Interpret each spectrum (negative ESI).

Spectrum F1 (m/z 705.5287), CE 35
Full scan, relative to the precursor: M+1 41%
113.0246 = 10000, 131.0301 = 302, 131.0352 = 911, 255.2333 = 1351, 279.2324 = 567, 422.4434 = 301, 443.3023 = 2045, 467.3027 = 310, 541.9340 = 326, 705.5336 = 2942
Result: Best ion formula, uncertain: C42H73O8-. Retention 407 s.
Peak formulas, by exact mass: m/z 705.5336 C42H73O8- (precursor); m/z 443.3023 C24H43O7-; m/z 279.2324 C18H31O2-; m/z 255.2333 C16H31O2-; m/z 131.0352 C5H7O4-; m/z 113.0246 C5H5O3-

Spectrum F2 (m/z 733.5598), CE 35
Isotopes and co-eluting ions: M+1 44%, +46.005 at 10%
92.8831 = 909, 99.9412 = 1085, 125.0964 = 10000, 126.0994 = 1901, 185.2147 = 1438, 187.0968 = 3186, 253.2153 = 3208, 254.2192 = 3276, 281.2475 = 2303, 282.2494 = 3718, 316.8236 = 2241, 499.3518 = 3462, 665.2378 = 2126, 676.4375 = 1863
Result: Best ion formula, uncertain: C44H77O8-. Retention 407 s.

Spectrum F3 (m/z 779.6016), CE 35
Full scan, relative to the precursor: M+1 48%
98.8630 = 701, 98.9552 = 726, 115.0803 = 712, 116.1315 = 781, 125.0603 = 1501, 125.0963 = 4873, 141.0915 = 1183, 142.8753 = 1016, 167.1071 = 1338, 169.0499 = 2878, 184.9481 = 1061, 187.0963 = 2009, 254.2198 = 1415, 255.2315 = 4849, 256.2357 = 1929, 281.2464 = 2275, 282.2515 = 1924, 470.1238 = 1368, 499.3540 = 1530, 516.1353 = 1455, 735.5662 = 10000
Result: Best ion formula, uncertain: C46H83O9-. A better scan would help confirm this. Much of the strong signal is not assigned to this ion. Retention 407 s.

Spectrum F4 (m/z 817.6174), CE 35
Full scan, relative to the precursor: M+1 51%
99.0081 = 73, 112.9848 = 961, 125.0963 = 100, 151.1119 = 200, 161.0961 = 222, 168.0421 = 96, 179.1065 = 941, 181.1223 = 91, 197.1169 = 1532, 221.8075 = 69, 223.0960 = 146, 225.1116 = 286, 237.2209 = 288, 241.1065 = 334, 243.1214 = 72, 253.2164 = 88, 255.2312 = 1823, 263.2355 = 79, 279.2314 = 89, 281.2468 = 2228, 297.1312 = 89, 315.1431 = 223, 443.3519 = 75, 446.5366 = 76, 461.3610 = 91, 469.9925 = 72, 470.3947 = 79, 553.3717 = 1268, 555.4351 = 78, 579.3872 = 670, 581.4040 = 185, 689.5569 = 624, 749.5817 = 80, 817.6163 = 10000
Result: Best ion formula, uncertain: C49H85O9-. Retention 407 s.
Peak formulas, by exact mass: m/z 817.6163 C49H85O9- (precursor); m/z 689.5569 C39H77O9- (loss of C10H8); m/z 581.4040 C33H57O8-; m/z 579.3872 C33H55O8-; m/z 553.3717 C31H53O8-; m/z 461.3610 C29H49O4-; m/z 315.1431 C15H23O7-; m/z 297.1312 C15H21O6-; m/z 281.2468 C18H33O2-; m/z 255.2312 C16H31O2-; m/z 241.1065 C12H17O5-; m/z 237.2209 C16H29O-; m/z 225.1116 C12H17O4-; m/z 223.0960 C12H15O4-; m/z 197.1169 C11H17O3-; m/z 181.1223 C11H17O2-; m/z 179.1065 C11H15O2-; m/z 161.0961 C11H13O-; m/z 151.1119 C10H15O-; m/z 125.0963 C8H13O-

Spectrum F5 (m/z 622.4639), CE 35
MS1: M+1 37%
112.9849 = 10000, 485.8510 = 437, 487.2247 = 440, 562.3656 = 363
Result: Best ion formula, uncertain: C34H65NNaO7-. Another ion of the same compound would help confirm this. Retention 408 s.
Peak formulas, by exact mass: m/z 112.9849 C2H2NaO4-

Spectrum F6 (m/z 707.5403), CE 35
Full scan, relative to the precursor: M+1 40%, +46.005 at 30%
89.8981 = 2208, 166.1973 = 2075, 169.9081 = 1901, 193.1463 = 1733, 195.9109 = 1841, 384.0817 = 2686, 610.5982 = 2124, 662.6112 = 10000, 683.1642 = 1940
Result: Composition C42H75O8-; not identified further. A better scan would help confirm this. Much of the strong signal is not assigned to this ion. Retention 409 s.

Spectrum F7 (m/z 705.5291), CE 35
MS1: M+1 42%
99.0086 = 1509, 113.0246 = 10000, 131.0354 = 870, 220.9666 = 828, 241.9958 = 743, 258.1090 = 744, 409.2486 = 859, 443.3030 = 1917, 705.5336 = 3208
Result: Best ion formula, uncertain: C42H73O8-. Retention 410 s.
Peak formulas, by exact mass: m/z 705.5336 C42H73O8- (precursor); m/z 443.3030 C24H43O7-; m/z 131.0354 C5H7O4-; m/z 113.0246 C5H5O3-; m/z 99.0086 C4H3O3-

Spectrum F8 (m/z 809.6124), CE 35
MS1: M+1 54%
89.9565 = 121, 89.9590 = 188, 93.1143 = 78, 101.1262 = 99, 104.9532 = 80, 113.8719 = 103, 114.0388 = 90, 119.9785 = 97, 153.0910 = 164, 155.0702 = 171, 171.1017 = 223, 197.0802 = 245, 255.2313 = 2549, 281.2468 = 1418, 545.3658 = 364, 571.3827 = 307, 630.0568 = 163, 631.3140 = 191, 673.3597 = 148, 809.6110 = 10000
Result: Best ion formula, uncertain: C47H85O10-. Retention 410 s.
Peak formulas, by exact mass: m/z 809.6110 C47H85O10- (precursor); m/z 571.3827 C31H55O9-; m/z 545.3658 C29H53O9-; m/z 281.2468 C18H33O2-; m/z 255.2313 C16H31O2-; m/z 197.0802 C10H13O4-; m/z 171.1017 C9H15O3-; m/z 155.0702 C8H11O3-; m/z 153.0910 C9H13O2-

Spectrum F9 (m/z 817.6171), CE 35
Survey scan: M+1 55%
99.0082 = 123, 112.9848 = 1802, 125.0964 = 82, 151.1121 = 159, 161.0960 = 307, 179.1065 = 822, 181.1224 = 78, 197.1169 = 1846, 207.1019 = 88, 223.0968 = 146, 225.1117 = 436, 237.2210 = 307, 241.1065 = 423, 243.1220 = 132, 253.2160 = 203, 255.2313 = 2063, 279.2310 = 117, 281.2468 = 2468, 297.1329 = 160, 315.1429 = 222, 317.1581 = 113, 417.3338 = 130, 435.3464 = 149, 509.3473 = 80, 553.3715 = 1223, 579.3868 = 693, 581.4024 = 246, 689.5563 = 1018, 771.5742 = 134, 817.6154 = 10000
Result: Best ion formula, uncertain: C49H85O9-. Retention 410 s.
Peak formulas, by exact mass: m/z 817.6154 C49H85O9- (precursor); m/z 771.5742 C47H79O8- (loss of C2H6O); m/z 689.5563 C39H77O9- (loss of C10H8); m/z 581.4024 C33H57O8-; m/z 579.3868 C33H55O8-; m/z 553.3715 C31H53O8-; m/z 435.3464 C27H47O4-; m/z 417.3338 C27H45O3-; m/z 317.1581 C15H25O7-; m/z 315.1429 C15H23O7-; m/z 297.1329 C15H21O6-; m/z 281.2468 C18H33O2-; m/z 279.2310 C18H31O2-; m/z 255.2313 C16H31O2-; m/z 253.2160 C16H29O2-; m/z 243.1220 C12H19O5-; m/z 241.1065 C12H17O5-; m/z 237.2210 C16H29O-; m/z 225.1117 C12H17O4-; m/z 223.0968 C12H15O4-; m/z 197.1169 C11H17O3-; m/z 179.1065 C11H15O2-; m/z 161.0960 C11H13O-; m/z 151.1121 C10H15O-; m/z 99.0082 C4H3O3-

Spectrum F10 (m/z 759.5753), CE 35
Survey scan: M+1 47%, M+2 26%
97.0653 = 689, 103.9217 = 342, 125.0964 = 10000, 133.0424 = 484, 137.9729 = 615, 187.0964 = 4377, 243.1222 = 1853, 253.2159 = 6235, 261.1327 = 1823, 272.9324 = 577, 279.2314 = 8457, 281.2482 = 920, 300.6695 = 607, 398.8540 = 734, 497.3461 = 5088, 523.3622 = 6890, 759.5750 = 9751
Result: Best ion formula, uncertain: C46H79O8-. Retention 411 s.
Peak formulas, by exact mass: m/z 759.5750 C46H79O8- (precursor); m/z 523.3622 C30H51O7-; m/z 497.3461 C28H49O7-; m/z 281.2482 C18H33O2-; m/z 279.2314 C18H31O2-; m/z 261.1327 C12H21O6-; m/z 253.2159 C16H29O2-; m/z 243.1222 C12H19O5-; m/z 187.0964 C9H15O4-; m/z 125.0964 C8H13O-; m/z 97.0653 C6H9O-

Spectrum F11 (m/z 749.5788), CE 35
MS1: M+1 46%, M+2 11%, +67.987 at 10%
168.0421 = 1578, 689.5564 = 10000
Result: Likely the lipid SM 34:0;O2 (C39H81N2O6P, [M+HCOO]-). Retention 411 s.
Peak formulas, by exact mass: m/z 689.5564 C38H78N2O6P- (loss of C2H4O2); m/z 168.0421 C4H11NO4P-

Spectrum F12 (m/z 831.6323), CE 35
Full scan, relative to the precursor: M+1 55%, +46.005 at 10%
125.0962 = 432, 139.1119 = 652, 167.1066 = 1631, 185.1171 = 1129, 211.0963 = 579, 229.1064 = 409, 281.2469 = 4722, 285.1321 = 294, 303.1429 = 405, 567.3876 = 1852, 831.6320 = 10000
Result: Best ion formula, uncertain: C50H87O9-. Retention 412 s.
Peak formulas, by exact mass: m/z 831.6320 C50H87O9- (precursor); m/z 567.3876 C32H55O8-; m/z 303.1429 C14H23O7-; m/z 285.1321 C14H21O6-; m/z 281.2469 C18H33O2-; m/z 229.1064 C11H17O5-; m/z 211.0963 C11H15O4-; m/z 185.1171 C10H17O3-; m/z 167.1066 C10H15O2-; m/z 139.1119 C9H15O-; m/z 125.0962 C8H13O-

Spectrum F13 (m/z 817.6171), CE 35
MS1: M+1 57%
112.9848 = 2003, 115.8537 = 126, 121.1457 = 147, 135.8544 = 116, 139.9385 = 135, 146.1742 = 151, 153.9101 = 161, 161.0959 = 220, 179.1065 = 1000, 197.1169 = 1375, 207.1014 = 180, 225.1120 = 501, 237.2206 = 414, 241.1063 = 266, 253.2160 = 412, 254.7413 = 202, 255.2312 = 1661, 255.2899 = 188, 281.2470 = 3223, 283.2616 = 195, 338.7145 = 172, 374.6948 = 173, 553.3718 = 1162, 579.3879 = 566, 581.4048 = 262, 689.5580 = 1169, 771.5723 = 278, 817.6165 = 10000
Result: Best ion formula, uncertain: C49H85O9-. Retention 413 s.
Peak formulas, by exact mass: m/z 817.6165 C49H85O9- (precursor); m/z 771.5723 C47H79O8- (loss of C2H6O); m/z 689.5580 C39H77O9- (loss of C10H8); m/z 581.4048 C33H57O8-; m/z 579.3879 C33H55O8-; m/z 553.3718 C31H53O8-; m/z 283.2616 C18H35O2-; m/z 281.2470 C18H33O2-; m/z 255.2312 C16H31O2-; m/z 253.2160 C16H29O2-; m/z 241.1063 C12H17O5-; m/z 237.2206 C16H29O-; m/z 225.1120 C12H17O4-; m/z 207.1014 C12H15O3-; m/z 197.1169 C11H17O3-; m/z 179.1065 C11H15O2-; m/z 161.0959 C11H13O-

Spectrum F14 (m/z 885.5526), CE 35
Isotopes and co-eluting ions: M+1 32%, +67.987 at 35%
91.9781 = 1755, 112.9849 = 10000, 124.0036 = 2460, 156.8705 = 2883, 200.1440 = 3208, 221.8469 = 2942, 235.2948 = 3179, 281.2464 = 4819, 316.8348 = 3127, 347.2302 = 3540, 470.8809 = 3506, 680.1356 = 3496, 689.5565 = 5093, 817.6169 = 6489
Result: Best ion formula, uncertain: C47H82O13P-. A better scan would help confirm this. Much of the strong signal is not assigned to this ion. Retention 413 s.

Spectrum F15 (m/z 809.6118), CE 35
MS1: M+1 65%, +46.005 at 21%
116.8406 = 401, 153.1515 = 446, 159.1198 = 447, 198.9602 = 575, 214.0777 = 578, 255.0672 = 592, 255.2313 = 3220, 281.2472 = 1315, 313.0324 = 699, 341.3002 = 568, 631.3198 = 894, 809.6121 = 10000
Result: Best ion formula, uncertain: C47H85O10-. A better scan would help confirm this. Retention 413 s.
Peak formulas, by exact mass: m/z 809.6121 C47H85O10- (precursor); m/z 281.2472 C18H33O2-; m/z 255.2313 C16H31O2-; m/z 255.0672 C15H11O4-

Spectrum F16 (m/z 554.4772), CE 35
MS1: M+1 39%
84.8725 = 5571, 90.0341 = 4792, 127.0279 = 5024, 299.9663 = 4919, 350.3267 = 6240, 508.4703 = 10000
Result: Best ion formula, uncertain: C33H64NO5-. Retention 414 s.
Peak formulas, by exact mass: m/z 508.4703 C32H62NO3- (loss of CH2O2); m/z 90.0341 C6H4N-

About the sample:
Source: Homo sapiens
Acquired on: Obitrap ID-X Tribrid
Study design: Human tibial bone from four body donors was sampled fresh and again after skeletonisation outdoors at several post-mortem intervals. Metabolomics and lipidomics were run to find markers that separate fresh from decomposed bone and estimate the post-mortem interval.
Method: HILIC, negative ESI, metabolomics
Decomposition stage: Skeletonised
Time: 872 days post-mortem
Material: tibial bone
Clinical group: deceased body donor
Dataset: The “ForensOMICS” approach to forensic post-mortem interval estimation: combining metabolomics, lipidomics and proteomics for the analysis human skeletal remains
